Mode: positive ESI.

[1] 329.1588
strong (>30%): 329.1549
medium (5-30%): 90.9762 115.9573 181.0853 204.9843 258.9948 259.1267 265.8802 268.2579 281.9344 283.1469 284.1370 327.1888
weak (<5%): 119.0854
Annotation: Neutral losses: CH3NO to 284.1370. Fragments with one fitting formula: 119.0854 C9H11+. No confident formula. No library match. RT = 836 s

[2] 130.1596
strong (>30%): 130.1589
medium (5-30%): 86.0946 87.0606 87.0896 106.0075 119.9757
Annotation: The ion is C8H20N+. RT = 848 s

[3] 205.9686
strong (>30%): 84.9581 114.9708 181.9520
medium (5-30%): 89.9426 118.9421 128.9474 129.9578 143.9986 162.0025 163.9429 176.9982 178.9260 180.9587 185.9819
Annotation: Likely inorganic or metal-containing ion. Estimated probability 0.65. RT = 900 s

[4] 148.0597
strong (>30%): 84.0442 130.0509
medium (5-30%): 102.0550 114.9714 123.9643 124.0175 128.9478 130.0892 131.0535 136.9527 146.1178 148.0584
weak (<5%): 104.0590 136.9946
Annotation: Neutral losses: CH2O2 to 102.0550, CH2O2 + H2O to 84.0442. Fragments with one fitting formula: 102.0550 C4H8NO2+, 84.0442 C4H6NO+. Often a marker: 84.0442 (glutamate or glutamine fragment); isomers are possible. No confident formula. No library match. RT = 901 s

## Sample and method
Species: Mus musculus
Instrument: Bruker impact HD (Q-TOF)
Preparation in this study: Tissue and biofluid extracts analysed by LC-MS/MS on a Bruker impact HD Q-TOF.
Material: maternal brain
Time: embryonic day 17.5
Treatment: saline (vehicle control)
Data set: Maternal and fetal metabolites during MIA (mouse) E17.5
Keywords: Microbiome, pregnancy, fetomaternal
MassIVE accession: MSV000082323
